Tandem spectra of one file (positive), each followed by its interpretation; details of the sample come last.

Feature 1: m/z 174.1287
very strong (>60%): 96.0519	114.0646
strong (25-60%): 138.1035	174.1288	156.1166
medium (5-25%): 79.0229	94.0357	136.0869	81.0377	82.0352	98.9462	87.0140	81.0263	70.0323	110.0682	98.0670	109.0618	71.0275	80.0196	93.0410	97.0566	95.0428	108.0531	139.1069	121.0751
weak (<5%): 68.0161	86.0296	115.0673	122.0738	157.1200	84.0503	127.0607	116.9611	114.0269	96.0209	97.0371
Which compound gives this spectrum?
Mass differences fit H2O to 156.1166. Eluted at 0.3 min.

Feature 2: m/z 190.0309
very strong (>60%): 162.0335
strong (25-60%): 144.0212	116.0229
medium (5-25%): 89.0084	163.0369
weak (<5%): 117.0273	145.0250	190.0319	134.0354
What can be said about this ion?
Probably not a sample metabolite as such: calcium adduct ion, CaC6H13NOCl+. Eluted at 1.4 min.

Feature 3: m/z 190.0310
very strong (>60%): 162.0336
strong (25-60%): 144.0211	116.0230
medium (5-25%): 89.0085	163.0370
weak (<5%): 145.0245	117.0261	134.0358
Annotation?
Probably not a sample metabolite as such: calcium adduct ion, CaC6H13NOCl+. Eluted at 1.4 min.

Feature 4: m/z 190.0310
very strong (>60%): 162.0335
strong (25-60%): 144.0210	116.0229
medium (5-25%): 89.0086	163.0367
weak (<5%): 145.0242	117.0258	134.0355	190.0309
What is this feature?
Probably not a sample metabolite as such: calcium adduct ion, CaC6H13NOCl+. Eluted at 1.5 min.

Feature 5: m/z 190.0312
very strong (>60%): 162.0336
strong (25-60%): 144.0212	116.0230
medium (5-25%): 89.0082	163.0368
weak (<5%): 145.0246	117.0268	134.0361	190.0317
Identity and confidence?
Probably not a sample metabolite as such: calcium adduct ion, CaC6H13NOCl+. Eluted at 1.5 min.

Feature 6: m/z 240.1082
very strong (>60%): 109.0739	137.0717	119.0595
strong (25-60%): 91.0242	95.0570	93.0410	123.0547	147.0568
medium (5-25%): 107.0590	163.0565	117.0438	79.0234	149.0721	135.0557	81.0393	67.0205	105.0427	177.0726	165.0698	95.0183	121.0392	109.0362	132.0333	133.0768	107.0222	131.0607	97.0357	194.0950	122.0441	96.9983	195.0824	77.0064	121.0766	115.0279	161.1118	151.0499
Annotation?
Small ions: 151.0499 C7H7N2O2+, 121.0392 C6H5N2O+. Eluted at 2.6 min.

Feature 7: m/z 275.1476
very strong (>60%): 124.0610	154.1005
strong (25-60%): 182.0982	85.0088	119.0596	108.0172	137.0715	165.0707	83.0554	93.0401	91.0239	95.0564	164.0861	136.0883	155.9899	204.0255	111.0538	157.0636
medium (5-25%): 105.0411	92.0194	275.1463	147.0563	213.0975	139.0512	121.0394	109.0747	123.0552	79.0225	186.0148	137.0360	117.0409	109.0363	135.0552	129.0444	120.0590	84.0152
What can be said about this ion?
Small ions: 123.0552 C6H7N2O+. Eluted at 2.6 min.

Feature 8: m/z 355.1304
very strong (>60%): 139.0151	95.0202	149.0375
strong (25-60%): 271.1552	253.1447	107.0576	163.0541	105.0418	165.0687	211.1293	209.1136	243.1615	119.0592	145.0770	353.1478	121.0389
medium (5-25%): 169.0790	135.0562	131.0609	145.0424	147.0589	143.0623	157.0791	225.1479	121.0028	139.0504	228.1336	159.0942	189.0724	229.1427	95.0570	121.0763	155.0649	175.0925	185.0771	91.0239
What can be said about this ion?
Small ions: 139.0504 C6H7N2O2+, 121.0763 C7H9N2+. Eluted at 2.7 min.

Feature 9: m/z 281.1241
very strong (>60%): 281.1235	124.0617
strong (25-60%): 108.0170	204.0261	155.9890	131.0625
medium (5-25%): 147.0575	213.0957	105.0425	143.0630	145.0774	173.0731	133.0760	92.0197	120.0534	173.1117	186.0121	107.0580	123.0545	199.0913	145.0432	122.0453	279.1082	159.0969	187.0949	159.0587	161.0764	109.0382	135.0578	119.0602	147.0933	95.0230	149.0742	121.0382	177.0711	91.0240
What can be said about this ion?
Small ions: 119.0602 C7H7N2+. Eluted at 2.7 min.

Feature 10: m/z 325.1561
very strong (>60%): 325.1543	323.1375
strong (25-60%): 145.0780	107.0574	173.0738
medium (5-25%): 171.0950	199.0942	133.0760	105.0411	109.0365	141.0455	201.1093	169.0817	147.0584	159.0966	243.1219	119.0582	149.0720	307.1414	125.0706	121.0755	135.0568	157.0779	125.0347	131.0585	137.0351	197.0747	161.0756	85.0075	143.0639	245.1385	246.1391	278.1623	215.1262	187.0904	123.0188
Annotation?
Ion formula probably C19H21N2O3+. This scan alone may not settle the call. Eluted at 2.7 min.

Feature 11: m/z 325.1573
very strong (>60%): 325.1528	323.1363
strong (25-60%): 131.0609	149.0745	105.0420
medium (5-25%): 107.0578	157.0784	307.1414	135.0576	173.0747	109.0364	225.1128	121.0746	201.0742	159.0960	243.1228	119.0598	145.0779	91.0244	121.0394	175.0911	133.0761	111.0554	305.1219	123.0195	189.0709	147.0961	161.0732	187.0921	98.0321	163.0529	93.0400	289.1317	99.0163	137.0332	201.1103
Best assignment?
Small ions: 111.0554 C5H7N2O+. Eluted at 2.7 min.

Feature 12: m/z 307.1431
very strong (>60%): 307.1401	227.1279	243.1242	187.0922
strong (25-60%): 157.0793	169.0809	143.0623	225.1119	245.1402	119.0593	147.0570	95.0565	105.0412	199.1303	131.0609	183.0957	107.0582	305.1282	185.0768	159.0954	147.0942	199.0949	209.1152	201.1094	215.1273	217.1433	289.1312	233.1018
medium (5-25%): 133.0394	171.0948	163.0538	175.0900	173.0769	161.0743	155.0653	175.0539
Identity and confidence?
Mass differences fit H2O to 289.1312. Eluted at 2.8 min.

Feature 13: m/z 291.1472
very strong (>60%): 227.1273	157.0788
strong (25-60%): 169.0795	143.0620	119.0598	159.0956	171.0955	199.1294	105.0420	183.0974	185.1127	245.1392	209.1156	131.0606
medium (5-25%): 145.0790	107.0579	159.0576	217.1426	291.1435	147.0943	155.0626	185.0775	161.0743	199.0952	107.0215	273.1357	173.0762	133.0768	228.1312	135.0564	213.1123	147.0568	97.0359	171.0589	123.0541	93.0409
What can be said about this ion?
Mass differences fit H2O to 273.1357. Eluted at 2.8 min.

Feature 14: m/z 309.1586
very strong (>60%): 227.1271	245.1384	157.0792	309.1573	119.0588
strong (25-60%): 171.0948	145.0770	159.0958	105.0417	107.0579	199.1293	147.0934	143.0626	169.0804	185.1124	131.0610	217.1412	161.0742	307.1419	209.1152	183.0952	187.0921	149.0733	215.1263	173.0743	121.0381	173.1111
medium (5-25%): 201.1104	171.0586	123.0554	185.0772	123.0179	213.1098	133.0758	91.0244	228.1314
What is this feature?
Small ions: 123.0554 C6H7N2O+. Eluted at 2.8 min.

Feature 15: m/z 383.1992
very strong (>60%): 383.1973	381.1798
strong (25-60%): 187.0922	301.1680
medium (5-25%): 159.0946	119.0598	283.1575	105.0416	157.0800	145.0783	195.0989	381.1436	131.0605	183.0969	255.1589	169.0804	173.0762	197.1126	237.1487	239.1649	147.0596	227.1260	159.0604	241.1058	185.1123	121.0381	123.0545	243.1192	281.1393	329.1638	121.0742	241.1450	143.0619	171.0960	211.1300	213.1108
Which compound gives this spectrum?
Ion formula probably C22H27N2O4+. Eluted at 2.8 min.

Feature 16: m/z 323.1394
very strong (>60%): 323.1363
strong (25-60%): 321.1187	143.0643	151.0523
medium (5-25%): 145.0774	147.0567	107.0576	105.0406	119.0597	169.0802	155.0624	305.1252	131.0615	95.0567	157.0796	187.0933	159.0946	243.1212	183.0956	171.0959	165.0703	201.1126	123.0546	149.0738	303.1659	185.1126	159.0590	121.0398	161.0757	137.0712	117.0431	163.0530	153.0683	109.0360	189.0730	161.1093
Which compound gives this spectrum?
Small ions: 165.0703 C13H9+, 137.0712 C7H9N2O+. Eluted at 2.9 min.

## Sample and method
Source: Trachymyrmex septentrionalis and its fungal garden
Acquired on: impact HD
Study design: Extracts of Trachymyrmex septentrionalis fungus gardens were collected on sampling trips in New Jersey (2017) and North Carolina (2019) and profiled by LC-MS/MS. The design is observational, comparing sampling region and garden chamber, with blanks, QC and standards included.
Run details: material: fungus garden; latitude and longitude as deposited: 34.93 N, 79.36 W; extract: dichloromethane:methanol 2:1
Dataset: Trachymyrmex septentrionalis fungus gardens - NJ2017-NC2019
